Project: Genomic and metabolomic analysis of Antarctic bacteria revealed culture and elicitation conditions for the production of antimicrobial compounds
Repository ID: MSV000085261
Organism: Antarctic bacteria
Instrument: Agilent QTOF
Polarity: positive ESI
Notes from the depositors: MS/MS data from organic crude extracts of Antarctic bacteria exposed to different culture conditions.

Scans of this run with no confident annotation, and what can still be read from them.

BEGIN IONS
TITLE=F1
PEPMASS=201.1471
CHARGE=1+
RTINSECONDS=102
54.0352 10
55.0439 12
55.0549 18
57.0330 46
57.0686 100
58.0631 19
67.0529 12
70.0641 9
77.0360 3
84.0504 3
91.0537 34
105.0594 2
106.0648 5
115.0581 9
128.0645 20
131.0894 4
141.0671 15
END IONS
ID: Assigned ions: 91.0537 C7H7+, 57.0686 C4H9+, 57.0330 C3H5O+. Composition C11H21O3+; not identified further. Confidence 0.92.

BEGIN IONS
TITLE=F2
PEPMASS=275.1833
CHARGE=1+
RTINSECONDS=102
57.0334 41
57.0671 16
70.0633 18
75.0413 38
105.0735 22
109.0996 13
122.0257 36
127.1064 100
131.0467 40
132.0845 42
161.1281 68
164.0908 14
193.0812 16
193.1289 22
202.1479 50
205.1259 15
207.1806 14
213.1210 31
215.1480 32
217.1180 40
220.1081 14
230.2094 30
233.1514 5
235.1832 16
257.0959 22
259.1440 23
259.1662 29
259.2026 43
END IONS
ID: By mass alone: 70.0633 C4H8N+, 57.0334 C3H5O+.

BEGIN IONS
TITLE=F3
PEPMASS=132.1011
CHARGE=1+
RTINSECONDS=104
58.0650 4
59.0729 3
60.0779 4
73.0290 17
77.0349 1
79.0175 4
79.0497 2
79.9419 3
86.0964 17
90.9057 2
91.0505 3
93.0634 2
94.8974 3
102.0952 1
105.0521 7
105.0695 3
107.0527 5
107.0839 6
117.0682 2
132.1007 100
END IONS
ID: Losses from the precursor: CH2O2 to 86.0964, C3H9N to 73.0290. Fragment formulas: 86.0964 C5H12N+, 73.0290 C3H5O2+, 58.0650 C3H8N+. C6H14NO2+; most likely C6H13NO2 as [M+H]+. No structure assigned.

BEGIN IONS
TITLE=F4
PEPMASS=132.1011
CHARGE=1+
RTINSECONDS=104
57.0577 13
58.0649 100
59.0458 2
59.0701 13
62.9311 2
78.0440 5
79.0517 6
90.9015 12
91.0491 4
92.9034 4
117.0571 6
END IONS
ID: Composition C6H14NO2+; not identified further. A better scan would help confirm this. Confidence 0.98.
Structure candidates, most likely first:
- Alanine betaine, CC(C(=O)[O-])[N+](C)(C)C as [M+H]+ (0.30)
- (2-methoxy-2-oxoethyl)-trimethylazanium, COC(=O)C[N+](C)(C)C as [M]+ (0.06)
- Beta-alanine betaine, C[N+](C)(C)CCC(=O)[O-] as [M+H]+ (0.04)
- (3-hydroxy-2-oxopropyl)-trimethylazanium, C[N+](C)(C)CC(=O)CO as [M]+ (0.03)
- not listed (0.57)

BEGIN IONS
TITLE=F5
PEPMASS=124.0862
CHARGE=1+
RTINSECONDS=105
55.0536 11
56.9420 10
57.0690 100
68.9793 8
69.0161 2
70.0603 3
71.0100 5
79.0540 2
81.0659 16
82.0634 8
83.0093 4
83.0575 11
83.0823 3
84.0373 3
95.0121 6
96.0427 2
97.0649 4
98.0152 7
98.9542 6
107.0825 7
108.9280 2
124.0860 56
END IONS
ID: Best ion formula, uncertain: C6H10N3+. Confidence 0.61.
Structure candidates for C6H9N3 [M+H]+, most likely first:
- 1-azido-1-cyclopropylcyclopropane, [N-]=[N+]=NC1(C2CC2)CC1 (0.13)
- 1-azido-3-methylbicyclo[1.1.1]pentane, CC12CC(N=[N+]=[N-])(C1)C2 (0.08)
- 2-azidobicyclo[3.1.0]hexane, [N-]=[N+]=NC1CCC2CC21 (0.06)
- not listed (0.73)

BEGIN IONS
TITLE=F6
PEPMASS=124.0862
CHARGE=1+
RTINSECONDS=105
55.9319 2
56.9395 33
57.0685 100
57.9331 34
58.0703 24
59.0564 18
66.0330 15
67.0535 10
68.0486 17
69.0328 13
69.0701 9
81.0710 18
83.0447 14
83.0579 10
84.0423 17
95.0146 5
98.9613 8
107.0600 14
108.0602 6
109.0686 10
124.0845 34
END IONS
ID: Losses from the precursor: NH3 to 107.0600. C6H10N3+; most likely C6H9N3 as [M+H]+. No structure assigned. Confidence 0.73.

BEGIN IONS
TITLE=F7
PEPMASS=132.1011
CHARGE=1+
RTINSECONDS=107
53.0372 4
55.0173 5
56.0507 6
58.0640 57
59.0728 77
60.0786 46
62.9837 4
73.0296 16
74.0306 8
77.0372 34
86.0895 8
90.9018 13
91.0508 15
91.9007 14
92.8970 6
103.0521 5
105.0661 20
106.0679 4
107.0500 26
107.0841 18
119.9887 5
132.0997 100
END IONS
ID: By mass alone: 73.0296 C3H5O2+, 58.0640 C3H8N+, 56.0507 C3H6N+.

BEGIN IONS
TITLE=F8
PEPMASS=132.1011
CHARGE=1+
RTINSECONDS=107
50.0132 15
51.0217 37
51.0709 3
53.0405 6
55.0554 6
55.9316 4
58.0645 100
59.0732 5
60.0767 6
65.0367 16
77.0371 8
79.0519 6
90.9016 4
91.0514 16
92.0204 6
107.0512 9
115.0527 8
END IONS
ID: C6H14NO2+; most likely C6H13NO2 as [M+H]+. No structure assigned. A better scan would help confirm this. Confidence 0.82.

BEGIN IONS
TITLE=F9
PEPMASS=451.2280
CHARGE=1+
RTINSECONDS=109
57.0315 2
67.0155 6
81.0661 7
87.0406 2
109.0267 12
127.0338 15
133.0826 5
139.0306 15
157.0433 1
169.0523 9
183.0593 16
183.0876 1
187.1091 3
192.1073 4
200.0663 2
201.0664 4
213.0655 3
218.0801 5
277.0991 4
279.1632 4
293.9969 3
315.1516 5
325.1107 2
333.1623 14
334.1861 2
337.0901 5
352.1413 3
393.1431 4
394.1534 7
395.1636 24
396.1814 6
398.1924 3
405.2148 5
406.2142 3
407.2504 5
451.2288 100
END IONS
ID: Losses from the precursor: C4H8 to 395.1636. Composition C22H36NaO8+; not identified further. This ion alone may not settle the call.

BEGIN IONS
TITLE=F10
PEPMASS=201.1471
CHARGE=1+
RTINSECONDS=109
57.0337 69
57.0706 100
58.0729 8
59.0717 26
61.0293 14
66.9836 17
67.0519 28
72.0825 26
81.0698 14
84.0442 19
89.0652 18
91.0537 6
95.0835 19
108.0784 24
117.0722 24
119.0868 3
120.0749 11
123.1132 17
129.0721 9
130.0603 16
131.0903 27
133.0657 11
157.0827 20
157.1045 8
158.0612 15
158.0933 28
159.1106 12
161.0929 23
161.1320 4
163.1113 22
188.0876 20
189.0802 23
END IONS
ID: Fragment formulas: 81.0698 C6H9+, 61.0293 C2H5O2+, 57.0706 C4H9+, 57.0337 C3H5O+. Best ion formula, uncertain: C11H21O3+. Much of the strong signal is not assigned to this ion.

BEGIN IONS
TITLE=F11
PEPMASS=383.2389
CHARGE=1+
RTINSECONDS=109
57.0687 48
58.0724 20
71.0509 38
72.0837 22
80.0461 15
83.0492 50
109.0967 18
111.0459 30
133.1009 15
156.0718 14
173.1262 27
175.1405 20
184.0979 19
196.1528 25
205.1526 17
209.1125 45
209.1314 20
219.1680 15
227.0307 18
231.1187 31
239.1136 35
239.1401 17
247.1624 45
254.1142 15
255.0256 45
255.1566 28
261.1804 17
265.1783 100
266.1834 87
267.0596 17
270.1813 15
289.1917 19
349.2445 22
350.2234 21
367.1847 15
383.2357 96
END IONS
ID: By mass alone: 133.1009 C10H13+, 57.0687 C4H9+.

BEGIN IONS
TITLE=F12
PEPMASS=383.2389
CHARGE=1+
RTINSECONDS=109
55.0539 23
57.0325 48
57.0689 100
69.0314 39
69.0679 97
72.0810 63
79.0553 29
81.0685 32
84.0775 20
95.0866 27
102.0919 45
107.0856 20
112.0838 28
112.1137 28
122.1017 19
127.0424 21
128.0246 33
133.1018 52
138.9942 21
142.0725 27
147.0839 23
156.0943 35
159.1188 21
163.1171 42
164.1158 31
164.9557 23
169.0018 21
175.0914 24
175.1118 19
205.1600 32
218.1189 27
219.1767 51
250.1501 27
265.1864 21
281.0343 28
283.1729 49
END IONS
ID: Best ion formula, uncertain: C21H35O6+. The call may need more than this one scan. Much of the strong signal is not assigned to this ion.

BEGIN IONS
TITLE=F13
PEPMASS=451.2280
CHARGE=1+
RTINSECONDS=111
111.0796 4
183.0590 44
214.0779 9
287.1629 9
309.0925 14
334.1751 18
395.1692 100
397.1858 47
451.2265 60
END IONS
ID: C22H36NaO8+; most likely C22H36O8 as [M+Na]+. No structure assigned. This ion alone may not settle the call. Confidence 0.80.

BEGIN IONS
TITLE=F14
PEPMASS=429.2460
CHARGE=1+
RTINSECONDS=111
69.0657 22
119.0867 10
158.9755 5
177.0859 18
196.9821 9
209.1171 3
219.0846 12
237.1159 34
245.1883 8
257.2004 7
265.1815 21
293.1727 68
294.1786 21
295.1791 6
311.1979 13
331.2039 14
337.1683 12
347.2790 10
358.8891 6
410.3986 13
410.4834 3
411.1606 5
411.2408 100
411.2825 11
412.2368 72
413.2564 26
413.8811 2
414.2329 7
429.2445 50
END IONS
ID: Composition C22H37O8+; not identified further. A better scan would help confirm this.

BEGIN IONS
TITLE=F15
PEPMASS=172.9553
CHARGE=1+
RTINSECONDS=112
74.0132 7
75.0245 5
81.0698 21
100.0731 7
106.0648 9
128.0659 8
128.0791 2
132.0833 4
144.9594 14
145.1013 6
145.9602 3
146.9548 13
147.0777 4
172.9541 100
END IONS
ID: Losses from the precursor: CO to 144.9594. Best ion formula, uncertain: C7H3Cl2O+. A better scan would help confirm this.
